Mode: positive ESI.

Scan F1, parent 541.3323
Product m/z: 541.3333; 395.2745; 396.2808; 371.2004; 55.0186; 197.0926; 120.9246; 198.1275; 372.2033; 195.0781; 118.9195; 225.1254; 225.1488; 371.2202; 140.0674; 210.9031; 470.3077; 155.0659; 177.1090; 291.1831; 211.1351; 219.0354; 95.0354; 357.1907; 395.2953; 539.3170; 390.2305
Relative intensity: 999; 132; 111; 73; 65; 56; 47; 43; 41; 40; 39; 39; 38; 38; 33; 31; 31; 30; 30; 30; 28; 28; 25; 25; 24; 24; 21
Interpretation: Best ion formula, uncertain: C27H50NaO9+. A better scan would help confirm this. tR 17.5 min.

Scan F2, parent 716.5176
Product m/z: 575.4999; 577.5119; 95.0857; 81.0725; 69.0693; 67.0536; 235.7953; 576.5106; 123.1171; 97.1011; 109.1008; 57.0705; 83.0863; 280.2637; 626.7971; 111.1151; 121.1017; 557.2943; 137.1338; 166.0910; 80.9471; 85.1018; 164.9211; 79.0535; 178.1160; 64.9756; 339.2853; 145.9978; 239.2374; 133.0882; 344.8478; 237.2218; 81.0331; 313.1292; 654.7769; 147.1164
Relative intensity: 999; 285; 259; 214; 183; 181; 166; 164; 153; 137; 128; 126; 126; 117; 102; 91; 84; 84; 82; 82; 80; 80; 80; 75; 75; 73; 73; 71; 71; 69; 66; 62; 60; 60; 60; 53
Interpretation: Mass differences fit C2H8NO4P to 575.4999. Low-mass fragments fit 147.1164 C11H15+, 123.1171 C9H15+, 109.1008 C8H13+, 97.1011 C7H13+, 95.0857 C7H11+, 81.0331 C5H5O+. tR 17.8 min.

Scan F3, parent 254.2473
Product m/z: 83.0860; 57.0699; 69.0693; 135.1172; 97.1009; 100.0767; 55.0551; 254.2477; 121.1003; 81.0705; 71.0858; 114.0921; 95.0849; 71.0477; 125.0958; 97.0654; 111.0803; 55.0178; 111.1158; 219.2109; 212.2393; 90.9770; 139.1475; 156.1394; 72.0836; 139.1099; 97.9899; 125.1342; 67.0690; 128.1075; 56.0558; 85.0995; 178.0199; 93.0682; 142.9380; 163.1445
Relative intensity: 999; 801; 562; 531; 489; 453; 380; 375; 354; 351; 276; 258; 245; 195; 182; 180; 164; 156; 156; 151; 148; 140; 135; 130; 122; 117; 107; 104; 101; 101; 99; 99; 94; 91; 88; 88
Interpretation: Likely formula C16H31NO ([M+H]+, ion C16H32NO+). Class: Fatty Acyls. Estimated probability 0.71. tR 17.8 min.
Annotated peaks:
m/z 55.0178 C3H3O+
m/z 55.0551 C4H7+
m/z 57.0699 C4H9+
m/z 69.0693 C5H9+
m/z 71.0858 C5H11+
m/z 81.0705 C6H9+
m/z 83.0860 C6H11+
m/z 95.0849 C7H11+
m/z 97.0654 C6H9O+
m/z 97.1009 C7H13+
m/z 111.0803 C7H11O+
m/z 111.1158 C8H15+
m/z 114.0921 C6H12NO+
m/z 121.1003 C9H13+
m/z 125.0958 C8H13O+
m/z 128.1075 C7H14NO+
m/z 135.1172 C10H15+
m/z 139.1475 C10H19+
m/z 219.2109 C16H27+ (loss of H2O + NH3)
m/z 254.2477 C16H32NO+ (precursor)

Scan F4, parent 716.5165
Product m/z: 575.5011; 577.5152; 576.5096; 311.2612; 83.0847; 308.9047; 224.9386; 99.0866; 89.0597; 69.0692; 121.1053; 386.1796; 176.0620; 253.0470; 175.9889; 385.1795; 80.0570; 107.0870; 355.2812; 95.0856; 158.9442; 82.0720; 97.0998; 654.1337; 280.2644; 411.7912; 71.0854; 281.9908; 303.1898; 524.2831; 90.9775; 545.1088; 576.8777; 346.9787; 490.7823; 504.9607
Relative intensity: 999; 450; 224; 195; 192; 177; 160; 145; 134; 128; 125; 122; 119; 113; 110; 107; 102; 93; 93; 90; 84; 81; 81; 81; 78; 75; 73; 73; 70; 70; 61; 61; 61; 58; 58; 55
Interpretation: Low-mass fragments fit 95.0856 C7H11+, 89.0597 C4H9O2+, 71.0854 C5H11+. tR 18.3 min.

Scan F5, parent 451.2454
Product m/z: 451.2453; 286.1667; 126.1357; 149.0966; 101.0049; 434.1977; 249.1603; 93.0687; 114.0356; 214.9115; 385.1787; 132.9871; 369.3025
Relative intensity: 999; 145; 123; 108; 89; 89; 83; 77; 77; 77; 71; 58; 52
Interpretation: Best ion formula, uncertain: C24H31N6O3+. tR 18.5 min.

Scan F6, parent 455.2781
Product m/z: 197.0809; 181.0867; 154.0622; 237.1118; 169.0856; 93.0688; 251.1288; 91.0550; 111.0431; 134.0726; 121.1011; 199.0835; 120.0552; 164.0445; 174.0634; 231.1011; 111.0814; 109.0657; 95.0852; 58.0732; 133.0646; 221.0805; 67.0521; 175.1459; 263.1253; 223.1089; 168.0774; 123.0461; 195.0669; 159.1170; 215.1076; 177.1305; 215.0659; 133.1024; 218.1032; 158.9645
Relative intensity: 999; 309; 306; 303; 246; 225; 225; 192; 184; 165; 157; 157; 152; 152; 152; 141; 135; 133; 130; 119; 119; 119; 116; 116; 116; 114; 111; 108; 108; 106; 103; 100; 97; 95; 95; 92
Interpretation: Best ion formula, uncertain: C28H39O5+. A better scan would help confirm this. Estimated probability 0.80. tR 18.7 min.
Annotated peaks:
m/z 91.0550 C7H7+
m/z 95.0852 C7H11+
m/z 109.0657 C7H9O+
m/z 111.0431 C6H7O2+
m/z 111.0814 C7H11O+
m/z 121.1011 C9H13+
m/z 133.0646 C9H9O+
m/z 134.0726 C9H10O+•
m/z 154.0622 C8H10O3+•
m/z 159.1170 C12H15+
m/z 168.0774 C9H12O3+•
m/z 169.0856 C9H13O3+
m/z 181.0867 C10H13O3+
m/z 197.0809 C10H13O4+
m/z 215.1076 C14H15O2+
m/z 221.0805 C12H13O4+
m/z 231.1011 C14H15O3+
m/z 237.1118 C13H17O4+

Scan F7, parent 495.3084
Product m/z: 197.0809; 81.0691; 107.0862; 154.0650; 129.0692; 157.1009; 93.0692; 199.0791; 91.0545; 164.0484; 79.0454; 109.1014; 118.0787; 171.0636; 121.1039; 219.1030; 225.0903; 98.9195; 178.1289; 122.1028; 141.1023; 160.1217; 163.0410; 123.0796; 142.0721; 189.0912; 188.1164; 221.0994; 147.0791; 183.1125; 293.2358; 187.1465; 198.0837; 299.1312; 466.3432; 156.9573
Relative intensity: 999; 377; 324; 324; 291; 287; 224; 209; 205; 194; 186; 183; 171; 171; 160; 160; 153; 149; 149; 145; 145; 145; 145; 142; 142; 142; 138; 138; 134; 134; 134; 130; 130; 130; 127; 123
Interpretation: Low-mass fragments fit 157.1009 C12H13+, 141.1023 C7H13N2O+, 109.1014 C8H13+, 91.0545 C7H7+. tR 18.8 min.

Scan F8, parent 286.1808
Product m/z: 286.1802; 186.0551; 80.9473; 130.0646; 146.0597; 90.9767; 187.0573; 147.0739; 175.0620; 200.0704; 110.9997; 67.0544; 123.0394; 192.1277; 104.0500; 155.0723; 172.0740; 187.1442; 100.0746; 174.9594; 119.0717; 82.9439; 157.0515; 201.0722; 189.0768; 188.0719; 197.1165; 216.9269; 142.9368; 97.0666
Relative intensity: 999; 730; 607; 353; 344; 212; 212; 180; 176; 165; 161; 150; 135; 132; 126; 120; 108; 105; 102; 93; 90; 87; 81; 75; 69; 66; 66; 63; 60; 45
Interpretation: Low-mass fragments fit 130.0646 C9H8N+, 104.0500 C7H6N+, 67.0544 C5H7+. tR 19.0 min.

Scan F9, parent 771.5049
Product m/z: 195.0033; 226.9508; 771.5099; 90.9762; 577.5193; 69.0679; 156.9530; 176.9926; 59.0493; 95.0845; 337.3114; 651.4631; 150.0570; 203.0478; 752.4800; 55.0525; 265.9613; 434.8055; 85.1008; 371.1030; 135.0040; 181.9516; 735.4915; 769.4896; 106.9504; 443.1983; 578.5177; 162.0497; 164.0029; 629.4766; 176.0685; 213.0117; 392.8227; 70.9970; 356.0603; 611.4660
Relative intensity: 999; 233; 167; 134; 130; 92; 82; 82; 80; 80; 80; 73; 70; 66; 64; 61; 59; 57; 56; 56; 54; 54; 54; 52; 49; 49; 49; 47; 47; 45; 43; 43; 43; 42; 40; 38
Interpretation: Low-mass fragments fit 85.1008 C6H13+, 59.0493 C3H7O+. tR 19.1 min.

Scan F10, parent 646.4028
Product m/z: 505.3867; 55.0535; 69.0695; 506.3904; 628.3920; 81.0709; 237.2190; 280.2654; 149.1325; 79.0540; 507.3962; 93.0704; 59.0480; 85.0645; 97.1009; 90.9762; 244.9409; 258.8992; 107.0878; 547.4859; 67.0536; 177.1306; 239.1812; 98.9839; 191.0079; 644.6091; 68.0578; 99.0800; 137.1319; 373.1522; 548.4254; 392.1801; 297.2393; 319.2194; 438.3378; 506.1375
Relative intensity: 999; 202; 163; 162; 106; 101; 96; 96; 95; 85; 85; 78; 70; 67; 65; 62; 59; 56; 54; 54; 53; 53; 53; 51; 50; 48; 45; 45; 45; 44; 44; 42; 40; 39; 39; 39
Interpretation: Mass differences fit H2O to 628.3920. Low-mass fragments fit 149.1325 C11H17+, 97.1009 C7H13+, 85.0645 C5H9O+, 79.0540 C6H7+, 69.0695 C5H9+. tR 19.2 min.

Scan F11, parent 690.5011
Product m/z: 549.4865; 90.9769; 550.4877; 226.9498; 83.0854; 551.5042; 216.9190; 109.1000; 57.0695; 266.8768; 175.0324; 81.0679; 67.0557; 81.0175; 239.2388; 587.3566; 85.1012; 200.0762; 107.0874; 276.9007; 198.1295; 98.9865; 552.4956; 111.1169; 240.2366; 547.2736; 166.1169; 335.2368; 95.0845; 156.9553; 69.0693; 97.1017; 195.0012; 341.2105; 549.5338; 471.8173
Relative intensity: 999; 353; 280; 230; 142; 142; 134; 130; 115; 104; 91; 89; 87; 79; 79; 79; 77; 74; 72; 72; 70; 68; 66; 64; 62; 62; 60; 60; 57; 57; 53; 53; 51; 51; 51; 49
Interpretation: Low-mass fragments fit 111.1169 C8H15+, 85.1012 C6H13+, 83.0854 C6H11+, 57.0695 C4H9+. tR 19.8 min.

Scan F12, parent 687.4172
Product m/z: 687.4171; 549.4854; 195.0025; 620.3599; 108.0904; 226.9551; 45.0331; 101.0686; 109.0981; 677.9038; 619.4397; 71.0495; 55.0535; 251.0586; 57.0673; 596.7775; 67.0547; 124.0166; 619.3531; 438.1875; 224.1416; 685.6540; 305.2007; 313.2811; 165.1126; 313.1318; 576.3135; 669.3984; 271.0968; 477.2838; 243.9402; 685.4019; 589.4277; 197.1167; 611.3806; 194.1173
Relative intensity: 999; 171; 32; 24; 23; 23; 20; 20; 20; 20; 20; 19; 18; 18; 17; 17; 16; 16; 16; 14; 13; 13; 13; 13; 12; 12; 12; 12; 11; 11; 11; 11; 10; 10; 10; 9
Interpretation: Low-mass fragments fit 71.0495 C4H7O+, 67.0547 C5H7+, 45.0331 C2H5O+. tR 20.0 min.

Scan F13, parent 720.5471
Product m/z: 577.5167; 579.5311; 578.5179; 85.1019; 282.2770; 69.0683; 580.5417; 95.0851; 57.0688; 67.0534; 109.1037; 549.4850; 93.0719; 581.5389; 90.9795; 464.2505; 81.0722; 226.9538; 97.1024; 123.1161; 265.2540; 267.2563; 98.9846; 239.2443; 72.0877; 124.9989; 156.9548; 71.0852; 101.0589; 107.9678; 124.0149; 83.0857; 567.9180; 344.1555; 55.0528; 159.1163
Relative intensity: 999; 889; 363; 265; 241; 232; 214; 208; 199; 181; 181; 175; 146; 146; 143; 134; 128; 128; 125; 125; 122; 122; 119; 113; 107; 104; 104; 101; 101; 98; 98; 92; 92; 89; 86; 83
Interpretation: Low-mass fragments fit 159.1163 C12H15+, 95.0851 C7H11+, 83.0857 C6H11+, 71.0852 C5H11+. tR 20.1 min.

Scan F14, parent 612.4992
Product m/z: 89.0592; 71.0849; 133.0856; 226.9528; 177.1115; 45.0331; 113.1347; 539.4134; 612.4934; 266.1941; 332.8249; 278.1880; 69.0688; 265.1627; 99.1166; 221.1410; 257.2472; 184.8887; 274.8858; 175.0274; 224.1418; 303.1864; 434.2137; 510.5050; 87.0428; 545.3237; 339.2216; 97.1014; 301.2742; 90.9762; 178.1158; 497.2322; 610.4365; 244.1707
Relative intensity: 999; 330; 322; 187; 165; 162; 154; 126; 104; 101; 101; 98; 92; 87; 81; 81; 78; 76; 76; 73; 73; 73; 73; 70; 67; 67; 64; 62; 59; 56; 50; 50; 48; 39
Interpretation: Low-mass fragments fit 133.0856 C6H13O3+, 99.1166 C7H15+, 97.1014 C7H13+, 89.0592 C4H9O2+, 45.0331 C2H5O+. tR 20.2 min.

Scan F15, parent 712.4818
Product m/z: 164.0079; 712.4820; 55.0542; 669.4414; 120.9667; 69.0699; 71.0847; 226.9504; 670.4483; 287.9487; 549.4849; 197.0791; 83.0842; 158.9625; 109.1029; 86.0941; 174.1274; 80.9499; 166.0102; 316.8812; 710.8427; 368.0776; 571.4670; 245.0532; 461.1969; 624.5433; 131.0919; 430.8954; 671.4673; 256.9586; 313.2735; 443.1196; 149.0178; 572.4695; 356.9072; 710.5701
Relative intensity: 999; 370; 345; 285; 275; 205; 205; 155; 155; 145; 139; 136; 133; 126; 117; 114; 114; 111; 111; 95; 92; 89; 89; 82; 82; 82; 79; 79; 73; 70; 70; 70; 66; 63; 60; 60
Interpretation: Low-mass fragments fit 174.1274 C12H16N+, 69.0699 C5H9+, 55.0542 C4H7+. tR 20.2 min.

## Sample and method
Sample origin: Pseudomonas aeruginosa
Instrument: timsTOF Pro
Preparation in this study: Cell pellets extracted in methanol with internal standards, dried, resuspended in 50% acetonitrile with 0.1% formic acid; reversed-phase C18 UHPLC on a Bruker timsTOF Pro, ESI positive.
Material: bacterial cell pellet
Strain: isolate CH4681
Time: grown to OD600 about 2
Extract: methanol
Method: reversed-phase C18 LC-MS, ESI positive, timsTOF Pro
Medium: LB medium
Dataset: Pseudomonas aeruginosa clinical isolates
Tags: Pseudomonas aeruginosa
Accession: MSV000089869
